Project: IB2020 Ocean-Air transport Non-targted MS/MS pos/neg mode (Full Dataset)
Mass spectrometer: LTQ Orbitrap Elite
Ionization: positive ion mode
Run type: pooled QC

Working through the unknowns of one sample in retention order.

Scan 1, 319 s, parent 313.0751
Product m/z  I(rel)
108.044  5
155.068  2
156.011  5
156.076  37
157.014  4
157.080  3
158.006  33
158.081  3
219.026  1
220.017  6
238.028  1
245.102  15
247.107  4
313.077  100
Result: Candidate ion formulas, none certain: C15H13N4O2S+ 0.59. The first would be C15H12N4O2S as [M+H]+. Under C15H13N4O2S+: fragment formulas: 220.017 C9H6N3O2S+, 156.011 C6H6NO2S+, 108.044 C6H6NO+.

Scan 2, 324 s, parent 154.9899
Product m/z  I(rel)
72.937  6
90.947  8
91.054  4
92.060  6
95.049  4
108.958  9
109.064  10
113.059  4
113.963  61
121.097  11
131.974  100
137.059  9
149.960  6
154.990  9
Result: Reads as inorganic or metal-containing ion.

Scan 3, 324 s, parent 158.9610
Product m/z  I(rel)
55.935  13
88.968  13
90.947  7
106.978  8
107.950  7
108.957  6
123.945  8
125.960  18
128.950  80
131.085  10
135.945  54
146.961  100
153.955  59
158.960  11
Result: Reads as inorganic or metal-containing ion.

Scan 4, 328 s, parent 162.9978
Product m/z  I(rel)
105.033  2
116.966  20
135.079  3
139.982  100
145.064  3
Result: Reads as inorganic or metal-containing ion.

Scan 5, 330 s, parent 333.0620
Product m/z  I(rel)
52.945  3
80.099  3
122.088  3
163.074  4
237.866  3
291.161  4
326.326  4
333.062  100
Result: The ion is C12H14N4NaO4S+. Another ion of the same compound would help confirm this.

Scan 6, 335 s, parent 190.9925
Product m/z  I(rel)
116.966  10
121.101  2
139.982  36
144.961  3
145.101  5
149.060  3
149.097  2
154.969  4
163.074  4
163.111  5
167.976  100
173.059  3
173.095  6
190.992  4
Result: Reads as inorganic or metal-containing ion.

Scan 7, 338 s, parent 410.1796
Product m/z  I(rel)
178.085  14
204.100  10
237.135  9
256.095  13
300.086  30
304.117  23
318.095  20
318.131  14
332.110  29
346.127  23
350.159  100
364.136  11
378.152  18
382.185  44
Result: Likely formula C20H27NO8 ([M+H]+, ion C20H28NO8+).
Fragment ions: m/z 178.085 C10H12NO2+; m/z 204.100 C12H14NO2+; m/z 304.117 C16H18NO5+; m/z 318.131 C17H20NO5+ loss of C3H8O3; m/z 332.110 C17H18NO6+ loss of C3H10O2; m/z 346.127 C18H20NO6+ loss of C2H8O2; m/z 350.159 C18H24NO6+ loss of C2H4O2; m/z 364.136 C18H22NO7+ loss of C2H6O; m/z 378.152 C19H24NO7+ loss of CH4O; m/z 382.185 C19H28NO7+ loss of CO

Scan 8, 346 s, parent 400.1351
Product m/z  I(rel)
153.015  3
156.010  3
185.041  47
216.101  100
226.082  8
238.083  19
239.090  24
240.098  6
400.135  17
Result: Likely formula C19H23NO7 ([M+Na]+, ion C19H23NNaO7+).
Fragment ions: m/z 185.041 C6H10NaO5+; m/z 216.101 C13H14NO2+; m/z 226.082 C12H13NNaO2+; m/z 238.083 C13H13NNaO2+; m/z 239.090 C12H15O5+; m/z 240.098 C13H15NNaO2+; m/z 400.135 precursor

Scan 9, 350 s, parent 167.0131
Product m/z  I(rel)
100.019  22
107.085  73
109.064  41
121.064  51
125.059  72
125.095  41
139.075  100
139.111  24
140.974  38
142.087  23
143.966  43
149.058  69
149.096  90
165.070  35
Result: Reads as inorganic or metal-containing ion. A better scan would help confirm this.

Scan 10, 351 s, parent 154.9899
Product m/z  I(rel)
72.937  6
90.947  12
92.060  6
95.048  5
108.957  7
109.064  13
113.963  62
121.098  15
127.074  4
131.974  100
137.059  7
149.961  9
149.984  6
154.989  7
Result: Reads as iron adduct ion (FeC4H7N2O+).

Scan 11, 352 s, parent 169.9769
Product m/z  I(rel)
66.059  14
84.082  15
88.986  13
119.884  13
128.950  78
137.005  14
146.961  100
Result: Reads as inorganic or metal-containing ion. A better scan would help confirm this.

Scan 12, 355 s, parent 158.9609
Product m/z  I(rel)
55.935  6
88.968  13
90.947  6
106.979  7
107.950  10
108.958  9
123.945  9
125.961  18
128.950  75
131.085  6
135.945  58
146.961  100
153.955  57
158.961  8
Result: Reads as inorganic or metal-containing ion.

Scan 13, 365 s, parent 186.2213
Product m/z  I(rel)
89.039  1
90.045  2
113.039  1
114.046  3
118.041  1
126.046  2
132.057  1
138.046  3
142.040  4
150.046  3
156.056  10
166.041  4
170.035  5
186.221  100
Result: Ion formula probably C12H28N+. This spectrum alone may not be enough to confirm it.

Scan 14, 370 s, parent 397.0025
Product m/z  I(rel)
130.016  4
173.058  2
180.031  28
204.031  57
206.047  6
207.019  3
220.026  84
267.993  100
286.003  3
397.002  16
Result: Likely formula C14H10Cl2N6O2S ([M+H]+, ion C14H11Cl2N6O2S+).
Fragment ions: m/z 180.031 C8H7ClN3+; m/z 397.002 precursor

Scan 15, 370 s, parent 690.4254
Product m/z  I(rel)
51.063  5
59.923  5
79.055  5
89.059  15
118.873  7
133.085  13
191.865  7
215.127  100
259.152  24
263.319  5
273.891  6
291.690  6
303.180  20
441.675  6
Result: Likely formula C31H60O15 ([M+NH4]+, ion C31H64NO15+). A better scan would help confirm this.
Candidates for C31H60O15 [M+NH4]+, with the chance of each: O=C(O)CCCCCCCC(=O)OCCOCCOCCOCCOCCOCCOCCOCCOCCOCCOCCO (in silico): 0.16; something else: 0.84
Fragment ions: m/z 89.059 C4H9O2+; m/z 133.085 C6H13O3+; m/z 215.127 C11H19O4+; m/z 259.152 C13H23O5+; m/z 303.180 C15H27O6+
